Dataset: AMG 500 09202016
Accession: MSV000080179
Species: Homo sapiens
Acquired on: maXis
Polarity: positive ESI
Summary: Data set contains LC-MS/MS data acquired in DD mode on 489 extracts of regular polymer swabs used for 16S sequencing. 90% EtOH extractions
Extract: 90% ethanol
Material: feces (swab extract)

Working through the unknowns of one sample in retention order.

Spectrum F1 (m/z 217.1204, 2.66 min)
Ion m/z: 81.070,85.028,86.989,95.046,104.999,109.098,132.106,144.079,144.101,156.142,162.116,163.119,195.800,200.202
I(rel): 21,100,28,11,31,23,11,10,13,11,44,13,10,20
By mass alone: 144.079 C10H10N+, 85.028 C4H5O2+, 81.070 C6H9+.

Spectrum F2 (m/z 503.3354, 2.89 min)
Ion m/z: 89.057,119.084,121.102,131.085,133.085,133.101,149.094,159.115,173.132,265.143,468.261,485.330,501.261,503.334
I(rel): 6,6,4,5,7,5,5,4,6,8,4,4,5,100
Best ion formula, uncertain: C30H47O6+.

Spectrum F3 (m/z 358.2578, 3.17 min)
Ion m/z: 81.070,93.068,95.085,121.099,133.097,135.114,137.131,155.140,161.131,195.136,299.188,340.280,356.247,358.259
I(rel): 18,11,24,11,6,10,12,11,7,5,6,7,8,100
Candidate ion formulas, none certain: C19H36NO5+ 0.39. By mass alone: 137.131 C10H17+, 95.085 C7H11+, 93.068 C7H9+, 81.070 C6H9+.

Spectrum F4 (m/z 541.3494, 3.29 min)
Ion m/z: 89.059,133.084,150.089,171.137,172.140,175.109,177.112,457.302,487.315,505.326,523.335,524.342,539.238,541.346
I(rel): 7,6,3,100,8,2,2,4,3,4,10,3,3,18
Candidate ion formulas, none certain: C28H49N2O8+ 0.29. Precursor loses H2O to 523.335. By mass alone: 89.059 C4H9O2+.

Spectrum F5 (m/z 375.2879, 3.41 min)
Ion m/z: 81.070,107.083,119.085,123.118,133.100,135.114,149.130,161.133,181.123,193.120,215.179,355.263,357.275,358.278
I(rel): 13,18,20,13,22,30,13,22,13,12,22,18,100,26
Ion formula C24H39O3+; adduct and structure open.

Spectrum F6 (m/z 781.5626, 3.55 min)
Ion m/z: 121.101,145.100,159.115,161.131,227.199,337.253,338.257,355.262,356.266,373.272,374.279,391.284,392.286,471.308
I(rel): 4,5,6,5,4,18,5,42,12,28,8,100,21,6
Ion formula C48H77O8+; adduct and structure open.

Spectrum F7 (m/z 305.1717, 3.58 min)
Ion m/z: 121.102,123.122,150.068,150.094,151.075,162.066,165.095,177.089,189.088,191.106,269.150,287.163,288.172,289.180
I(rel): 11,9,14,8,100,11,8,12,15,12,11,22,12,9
Best ion formula, uncertain: C16H26NaO4+.
Annotated peaks: m/z 151.075 C9H11O2+; m/z 162.066 C10H10O2+•; m/z 177.089 C11H13O2+; m/z 189.088 C10H14NaO2+; m/z 191.106 C12H15O2+

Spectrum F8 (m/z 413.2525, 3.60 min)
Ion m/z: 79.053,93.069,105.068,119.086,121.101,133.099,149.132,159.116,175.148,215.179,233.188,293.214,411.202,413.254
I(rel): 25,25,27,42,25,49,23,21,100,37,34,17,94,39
Ion formula C22H37O7+; adduct and structure open. A better scan would help confirm this.

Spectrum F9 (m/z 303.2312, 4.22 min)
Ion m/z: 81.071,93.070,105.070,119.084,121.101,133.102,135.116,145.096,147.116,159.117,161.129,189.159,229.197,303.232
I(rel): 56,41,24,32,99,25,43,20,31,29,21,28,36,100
By mass alone: 147.116 C11H15+, 135.116 C10H15+, 121.101 C9H13+, 119.084 C9H11+, 105.070 C8H9+, 93.070 C7H9+.

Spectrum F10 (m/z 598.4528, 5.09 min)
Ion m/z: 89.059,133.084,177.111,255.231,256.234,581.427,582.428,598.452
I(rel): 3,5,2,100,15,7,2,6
[M+NH4]+ of C30H60O10; probably CCCCCCCCCCCCCC(=O)OCCOCCOCCOCCOCCOCCOCCOCCO or a near isomer.
Ranked candidates for C30H60O10 [M+NH4]+: CCCCCCCCCCCCCC(=O)OCCOCCOCCOCCOCCOCCOCCOCCO (74%); none of these (26%)
Annotated peaks: m/z 133.084 C6H13O3+; m/z 255.231 C16H31O2+; m/z 598.452 precursor

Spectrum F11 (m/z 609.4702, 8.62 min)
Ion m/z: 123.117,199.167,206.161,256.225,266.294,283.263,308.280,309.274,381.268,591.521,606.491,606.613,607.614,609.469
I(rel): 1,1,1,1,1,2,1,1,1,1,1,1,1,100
Likely formula C34H66O7 ([M+Na]+, ion C34H66NaO7+). This ion alone may not settle the call.
Annotated peaks: m/z 123.117 C9H15+; m/z 199.167 C12H23O2+; m/z 283.263 C18H35O2+; m/z 309.274 C18H38NaO2+; m/z 609.469 precursor

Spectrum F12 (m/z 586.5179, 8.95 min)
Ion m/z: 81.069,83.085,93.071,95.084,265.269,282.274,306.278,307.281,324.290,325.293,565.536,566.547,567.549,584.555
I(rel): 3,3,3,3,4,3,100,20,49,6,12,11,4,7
Likely formula C38H67NO3 ([M+H]+, ion C38H68NO3+). A better scan would help confirm this.
Ranked candidates for C38H67NO3 [M+H]+: CCCCCC=CCC=CCCCCCCCC(=O)NCCOC(=O)CCCCCCCC=CCC=CCCCCC (in silico) (14%); CCCCCC=CCC=CCCCCCCCC(=O)N(CCO)C(=O)CCCCCCCC=CCC=CCCCCC (11%); none of these (75%)
Annotated peaks: m/z 306.278 C20H36NO+

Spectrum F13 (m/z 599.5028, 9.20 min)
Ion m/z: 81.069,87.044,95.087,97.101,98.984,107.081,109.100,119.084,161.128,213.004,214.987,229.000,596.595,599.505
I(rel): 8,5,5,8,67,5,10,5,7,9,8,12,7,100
By mass alone: 119.084 C9H11+, 109.100 C8H13+, 81.069 C6H9+.

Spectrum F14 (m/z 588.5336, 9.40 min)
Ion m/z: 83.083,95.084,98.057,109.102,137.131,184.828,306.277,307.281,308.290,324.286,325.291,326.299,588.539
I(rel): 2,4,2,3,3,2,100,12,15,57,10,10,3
Likely formula C38H69NO3 ([M+H]+, ion C38H70NO3+).
Ranked candidates for C38H69NO3 [M+H]+: CCCCCC=CCC=CCCCCCCCC(=O)NCCOC(=O)CCCCCCCC=CCCCCCCCC (in silico) (14%); none of these (86%)
Annotated peaks: m/z 95.084 C7H11+; m/z 306.277 C20H36NO+; m/z 324.286 C20H38NO2+

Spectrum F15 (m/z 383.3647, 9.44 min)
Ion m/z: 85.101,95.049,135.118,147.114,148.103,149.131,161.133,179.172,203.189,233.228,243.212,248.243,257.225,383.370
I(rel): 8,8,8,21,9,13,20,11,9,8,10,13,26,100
By mass alone: 149.131 C11H17+, 95.049 C6H7O+, 85.101 C6H13+.

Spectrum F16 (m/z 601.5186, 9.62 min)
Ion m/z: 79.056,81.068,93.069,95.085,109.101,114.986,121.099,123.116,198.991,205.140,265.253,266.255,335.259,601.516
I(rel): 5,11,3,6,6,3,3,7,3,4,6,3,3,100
Best ion formula, uncertain: C39H69O4+.

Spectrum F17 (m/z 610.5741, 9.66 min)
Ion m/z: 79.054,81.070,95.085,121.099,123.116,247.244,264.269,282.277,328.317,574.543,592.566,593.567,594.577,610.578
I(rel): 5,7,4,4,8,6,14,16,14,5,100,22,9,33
Ion formula C38H76NO4+; adduct and structure open.
